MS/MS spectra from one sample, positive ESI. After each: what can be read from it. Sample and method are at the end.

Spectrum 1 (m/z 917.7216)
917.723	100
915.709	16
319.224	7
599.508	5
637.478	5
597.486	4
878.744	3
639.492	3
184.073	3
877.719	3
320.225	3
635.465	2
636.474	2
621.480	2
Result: Tentative composition C57H98NaO7+. Observed at 629 s.
Assigned peaks: 917.723 = precursor; 639.492 = C39H68NaO5+; 319.224 = C18H32NaO3+; 184.073 = C9H12O4+•

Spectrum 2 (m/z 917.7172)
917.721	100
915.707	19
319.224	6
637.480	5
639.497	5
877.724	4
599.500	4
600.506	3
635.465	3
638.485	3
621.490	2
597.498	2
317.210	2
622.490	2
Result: Tentative composition C57H98NaO7+. Observed at 632 s.
Assigned peaks: 917.721 = precursor; 638.485 = C39H67NaO5+•; 622.490 = C39H67NaO4+•; 621.490 = C41H65O4+; 597.498 = C41H66NaO+; 319.224 = C18H32NaO3+

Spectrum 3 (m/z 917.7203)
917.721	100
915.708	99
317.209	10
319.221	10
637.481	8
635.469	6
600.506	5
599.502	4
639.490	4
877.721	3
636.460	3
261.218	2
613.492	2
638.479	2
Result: Tentative composition C57H98NaO7+. Observed at 649 s.

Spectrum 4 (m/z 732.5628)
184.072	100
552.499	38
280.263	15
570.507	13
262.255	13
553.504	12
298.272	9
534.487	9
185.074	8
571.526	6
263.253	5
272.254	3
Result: Losses from the precursor: C6H10O5 to 570.507, C6H12O6 to 552.499. Observed at 578 s.

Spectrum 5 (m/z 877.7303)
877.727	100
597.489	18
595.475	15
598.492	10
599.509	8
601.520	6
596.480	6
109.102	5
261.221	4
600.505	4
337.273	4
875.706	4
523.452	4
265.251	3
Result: Tentative composition C57H97O6+. Observed at 635 s.
Assigned peaks: 877.727 = precursor; 601.520 = C39H69O4+; 598.492 = C39H66O4+•; 597.489 = C39H65O4+; 595.475 = C39H63O4+; 523.452 = C36H59O2+; 337.273 = C21H37O3+; 265.251 = C18H33O+; 261.221 = C18H29O+; 109.102 = C8H13+

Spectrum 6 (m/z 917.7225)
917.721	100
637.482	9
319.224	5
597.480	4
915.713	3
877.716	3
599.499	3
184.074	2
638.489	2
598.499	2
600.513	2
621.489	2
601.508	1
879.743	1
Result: Tentative composition C57H98NaO7+. Observed at 600 s.
Assigned peaks: 917.721 = precursor; 621.489 = C41H65O4+; 600.513 = C39H68O4+•; 319.224 = C18H32NaO3+; 184.074 = C9H12O4+•

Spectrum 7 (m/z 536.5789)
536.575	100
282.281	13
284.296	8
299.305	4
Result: Tentative composition C36H74NO+. Observed at 686 s.

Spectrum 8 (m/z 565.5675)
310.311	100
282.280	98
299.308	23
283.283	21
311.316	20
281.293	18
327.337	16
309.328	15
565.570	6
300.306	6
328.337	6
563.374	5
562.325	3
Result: Tentatively N-[2-(hexadecanoylamino)ethyl]octadecanamide, CCCCCCCCCCCCCCCCCC(=O)NCCNC(=O)CCCCCCCCCCCCCCC or a related isomer (C36H72N2O2, [M+H]+). Class: Fatty Acyls. Observed at 783 s.
Assigned peaks: 565.570 = precursor; 327.337 = C20H43N2O+; 310.311 = C20H40NO+; 309.328 = C20H41N2+; 282.280 = C18H36NO+
Candidates for C36H72N2O2 [M+H]+, with the chance of each: 0.56 N-[2-(hexadecanoylamino)ethyl]octadecanamide, CCCCCCCCCCCCCCCCCC(=O)NCCNC(=O)CCCCCCCCCCCCCCC; 0.44 something else

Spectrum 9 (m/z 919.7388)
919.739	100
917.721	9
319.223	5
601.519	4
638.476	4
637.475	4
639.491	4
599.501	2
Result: Tentative composition C57H100NaO7+. Observed at 776 s.

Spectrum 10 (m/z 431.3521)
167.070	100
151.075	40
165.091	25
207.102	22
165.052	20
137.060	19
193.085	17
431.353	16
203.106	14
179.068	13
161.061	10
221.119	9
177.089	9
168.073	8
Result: Ion C28H47O3+, likely [M+H]+ of C28H46O3; structure open. Observed at 624 s.
Assigned peaks: 431.353 = precursor; 207.102 = C12H15O3+; 203.106 = C13H15O2+; 193.085 = C11H13O3+; 167.070 = C9H11O3+; 165.091 = C10H13O2+; 151.075 = C9H11O2+; 137.060 = C8H9O2+
Candidates for C28H46O3 [M+H]+, with the chance of each: 0.11 CC1=C(C)C2=C(CCC(C)(CCCC(C)CCCC(C)CCCC(C)C)O2)C(=O)C1=O; 0.06 CC(=CCC1=C(O)C(C)=C(C)C(=O)C1=O)CCCC(C)CCCC(C)CCCC(C)C; 0.05 Cc1c(O)cc2c(c1C)OC(C)(CCCC(C)CCCC(C)CCCC(C)C)CC2=O; 0.03 Cc1c(O)cc2c(c1C=O)OC(C)(CCCC(C)CCCC(C)CCCC(C)C)CC2; 0.75 something else

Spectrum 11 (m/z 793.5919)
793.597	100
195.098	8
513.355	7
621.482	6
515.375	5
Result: Ion C48H82NaO7+, likely [M+Na]+ of C48H82O7; structure open. A better scan would help confirm this. Observed at 746 s.
Assigned peaks: 793.597 = precursor; 621.482 = C39H66NaO4+ loss of C9H16O3; 515.375 = C32H51O5+; 195.098 = C9H16NaO3+

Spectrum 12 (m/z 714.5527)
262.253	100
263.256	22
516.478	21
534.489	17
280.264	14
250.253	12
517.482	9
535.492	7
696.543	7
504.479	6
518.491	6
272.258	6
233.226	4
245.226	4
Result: Tentatively the lipid HexCer 34:2;O3 (C40H75NO9, [M+H]+). Observed at 594 s.
Assigned peaks: 696.543 = C40H74NO8+ loss of H2O; 534.489 = C34H64NO3+ loss of C6H12O6; 518.491 = C34H64NO2+ loss of C6H12O7; 516.478 = C34H62NO2+ loss of C6H14O7; 504.479 = C33H62NO2+; 280.264 = C18H34NO+; 272.258 = C16H34NO2+; 262.253 = C18H32N+; 250.253 = C17H32N+

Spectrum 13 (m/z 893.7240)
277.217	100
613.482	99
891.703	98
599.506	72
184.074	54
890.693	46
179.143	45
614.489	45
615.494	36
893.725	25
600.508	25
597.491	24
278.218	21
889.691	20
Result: Unknown. Observed at 662 s.

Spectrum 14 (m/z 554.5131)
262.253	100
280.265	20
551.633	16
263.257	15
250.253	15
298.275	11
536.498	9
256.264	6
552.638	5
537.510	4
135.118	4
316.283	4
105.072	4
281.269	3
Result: Tentatively the lipid Cer 34:1;O3 (C34H67NO4, [M+H]+). Observed at 640 s.
Assigned peaks: 298.275 = C18H36NO2+; 262.253 = C18H32N+; 256.264 = C16H34NO+; 250.253 = C17H32N+

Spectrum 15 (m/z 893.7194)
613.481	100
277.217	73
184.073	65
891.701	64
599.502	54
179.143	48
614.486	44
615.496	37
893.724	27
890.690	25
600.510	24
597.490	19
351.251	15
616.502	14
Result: Not annotated. Observed at 658 s.

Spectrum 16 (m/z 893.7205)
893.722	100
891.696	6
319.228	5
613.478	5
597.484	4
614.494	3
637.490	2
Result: Tentative composition C55H98NaO7+. A better scan would help confirm this. Observed at 760 s.
Assigned peaks: 893.722 = precursor; 614.494 = C39H66O5+•; 613.478 = C37H66NaO5+; 319.228 = C20H31O3+

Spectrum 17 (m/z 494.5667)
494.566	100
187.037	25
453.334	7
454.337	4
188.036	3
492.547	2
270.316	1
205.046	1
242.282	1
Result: Tentative composition C34H72N+. A better scan would help confirm this. Observed at 632 s.

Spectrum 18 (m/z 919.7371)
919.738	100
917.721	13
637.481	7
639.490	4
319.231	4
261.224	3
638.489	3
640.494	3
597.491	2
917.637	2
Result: Tentative composition C57H100NaO7+. Observed at 778 s.

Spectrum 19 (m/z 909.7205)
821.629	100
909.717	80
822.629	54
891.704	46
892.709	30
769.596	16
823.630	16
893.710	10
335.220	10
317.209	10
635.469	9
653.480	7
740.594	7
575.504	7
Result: Tentative composition C55H98NaO8+. Observed at 695 s.
Assigned peaks: 909.717 = precursor; 892.709 = C55H97NaO7+•; 891.704 = C55H96NaO7+ loss of H2O; 822.629 = C50H87NaO7+•; 821.629 = C50H86NaO7+ loss of C5H12O; 575.504 = C37H67O4+

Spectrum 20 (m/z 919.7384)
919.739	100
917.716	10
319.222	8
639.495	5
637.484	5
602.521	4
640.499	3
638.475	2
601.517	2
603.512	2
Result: Tentative composition C57H100NaO7+. Class: Glycerolipids. Observed at 774 s.
Assigned peaks: 919.739 = precursor; 640.499 = C39H69NaO5+•; 637.484 = C41H65O5+; 319.222 = C18H32NaO3+

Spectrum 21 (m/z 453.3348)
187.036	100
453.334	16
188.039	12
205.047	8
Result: Tentative composition C28H46NaO3+. Observed at 624 s.
Assigned peaks: 453.334 = precursor; 187.036 = C9H8NaO3+
Candidates for C28H46O3 [M+Na]+, with the chance of each: 0.11 Cc1c(O)cc2c(c1C=O)OC(C)(CCCC(C)CCCC(C)CCCC(C)C)CC2; 0.10 Cc1cc(O)c(C=O)c2c1OC(C)(CCCC(C)CCCC(C)CCCC(C)C)CC2; 0.06 CC(=O)c1c(O)ccc2c1OC(C)(CCCC(C)CCCC(C)CCCC(C)C)CC2; 0.04 CC(=O)c1cc2c(cc1O)OC(C)(CCCC(C)CCCC(C)CCCC(C)C)CC2; 0.69 something else

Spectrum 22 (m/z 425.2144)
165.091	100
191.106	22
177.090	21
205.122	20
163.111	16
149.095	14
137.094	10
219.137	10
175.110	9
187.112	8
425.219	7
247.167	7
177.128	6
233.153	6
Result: Ion C20H34NaO8+, likely [M+Na]+ of C20H34O8; structure open. A better scan would help confirm this. Observed at 646 s.
Assigned peaks: 425.219 = precursor; 247.167 = C14H24NaO2+ loss of C6H10O6; 233.153 = C15H21O2+ loss of C5H13NaO6; 205.122 = C13H17O2+; 191.106 = C12H15O2+; 187.112 = C13H15O+; 177.128 = C12H17O+; 177.090 = C11H13O2+; 175.110 = C10H16NaO+; 165.091 = C10H13O2+; 163.111 = C11H15O+; 137.094 = C7H14NaO+

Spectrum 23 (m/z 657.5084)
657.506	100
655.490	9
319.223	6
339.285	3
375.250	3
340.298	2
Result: The ion is C39H70NaO6+. Observed at 645 s.
Assigned peaks: 657.506 = precursor; 339.285 = C19H40NaO3+; 319.223 = C18H32NaO3+

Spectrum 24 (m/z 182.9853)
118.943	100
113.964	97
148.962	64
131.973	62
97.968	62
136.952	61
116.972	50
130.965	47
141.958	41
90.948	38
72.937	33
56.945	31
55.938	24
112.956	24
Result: Reads as inorganic or metal-containing ion. Observed at 802 s.

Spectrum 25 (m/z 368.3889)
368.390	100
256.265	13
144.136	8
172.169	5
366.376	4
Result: Ion C24H50NO+, likely [M+H]+ of C24H49NO; structure open. Class: Fatty Acyls. Observed at 617 s.
Assigned peaks: 368.390 = precursor; 256.265 = C16H34NO+ loss of C8H16; 172.169 = C10H22NO+ loss of C14H28
Candidates for C24H49NO [M+H]+, with the chance of each: 0.43 N-octylhexadecanamide, CCCCCCCCCCCCCCCC(=O)NCCCCCCCC; 0.13 14-methyl-N-octylpentadecanamide, CCCCCCCCNC(=O)CCCCCCCCCCCCC(C)C; 0.13 N-hexadecyloctanamide, CCCCCCCCCCCCCCCCNC(=O)CCCCCCC; 0.31 something else

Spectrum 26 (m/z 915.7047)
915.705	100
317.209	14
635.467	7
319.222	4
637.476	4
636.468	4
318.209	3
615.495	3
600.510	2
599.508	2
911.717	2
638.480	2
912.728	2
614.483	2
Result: Tentative composition C57H96NaO7+. Observed at 663 s.
Assigned peaks: 915.705 = precursor; 637.476 = C39H66NaO5+; 319.222 = C18H32NaO3+; 317.209 = C18H30NaO3+

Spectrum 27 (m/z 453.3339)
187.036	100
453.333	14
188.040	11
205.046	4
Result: Tentative composition C28H46NaO3+. Observed at 632 s.
Assigned peaks: 453.333 = precursor; 187.036 = C9H8NaO3+
Candidates for C28H46O3 [M+Na]+, with the chance of each: 0.11 Cc1c(O)cc2c(c1C=O)OC(C)(CCCC(C)CCCC(C)CCCC(C)C)CC2; 0.10 Cc1cc(O)c(C=O)c2c1OC(C)(CCCC(C)CCCC(C)CCCC(C)C)CC2; 0.06 CC(=O)c1c(O)ccc2c1OC(C)(CCCC(C)CCCC(C)CCCC(C)C)CC2; 0.04 CC(=O)c1cc2c(cc1O)OC(C)(CCCC(C)CCCC(C)CCCC(C)C)CC2; 0.69 something else

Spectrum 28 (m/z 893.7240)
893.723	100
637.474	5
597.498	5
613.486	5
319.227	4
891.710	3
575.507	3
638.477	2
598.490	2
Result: Tentative composition C55H98NaO7+. A better scan would help confirm this. Observed at 773 s.

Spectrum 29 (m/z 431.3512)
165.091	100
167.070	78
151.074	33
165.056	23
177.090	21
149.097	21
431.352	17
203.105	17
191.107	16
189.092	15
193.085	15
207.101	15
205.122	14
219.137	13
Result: Tentative composition C28H47O3+. A better scan would help confirm this. Observed at 630 s.
Assigned peaks: 431.352 = precursor; 219.137 = C14H19O2+; 207.101 = C12H15O3+; 205.122 = C13H17O2+; 203.105 = C13H15O2+; 193.085 = C11H13O3+; 191.107 = C12H15O2+; 189.092 = C12H13O2+; 177.090 = C11H13O2+; 167.070 = C9H11O3+; 165.091 = C10H13O2+
Candidates for C28H46O3 [M+H]+, with the chance of each: 0.07 CC1=C(C)C2=C(CCC(C)(CCCC(C)CCCC(C)CCCC(C)C)O2)C(=O)C1=O; 0.04 CC(=CCC1=C(O)C(C)=C(C)C(=O)C1=O)CCCC(C)CCCC(C)CCCC(C)C; 0.03 Cc1c(O)cc2c(c1C)OC(C)(CCCC(C)CCCC(C)CCCC(C)C)CC2=O; 0.86 something else

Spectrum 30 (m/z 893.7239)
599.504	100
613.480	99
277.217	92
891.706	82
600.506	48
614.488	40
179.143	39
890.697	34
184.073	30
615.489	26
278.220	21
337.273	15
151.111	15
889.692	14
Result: No annotation. Observed at 674 s.

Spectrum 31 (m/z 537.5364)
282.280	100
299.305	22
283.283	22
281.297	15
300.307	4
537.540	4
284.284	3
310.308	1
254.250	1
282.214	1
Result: Tentatively N-[2-(hexadecanoylamino)ethyl]hexadecanamide, CCCCCCCCCCCCCCCC(=O)NCCNC(=O)CCCCCCCCCCCCCCC or a related isomer (C34H68N2O2, [M+H]+). Class: Fatty Acyls. Observed at 715 s.
Assigned peaks: 537.540 = precursor; 299.305 = C18H39N2O+; 282.280 = C18H36NO+; 281.297 = C18H37N2+
Candidates for C34H68N2O2 [M+H]+, with the chance of each: 0.68 N-[2-(hexadecanoylamino)ethyl]hexadecanamide, CCCCCCCCCCCCCCCC(=O)NCCNC(=O)CCCCCCCCCCCCCCC; 0.32 something else

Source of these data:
Source given for the study: food metagenome
Mass spectrometer: maXis
Preparation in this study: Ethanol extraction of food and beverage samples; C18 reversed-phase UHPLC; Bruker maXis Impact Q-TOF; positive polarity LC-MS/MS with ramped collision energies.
Material: food and beverage
Extract: ethanol
Method: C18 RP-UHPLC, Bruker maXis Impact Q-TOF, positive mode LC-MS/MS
Data set: Global Foodomics dataset 3500
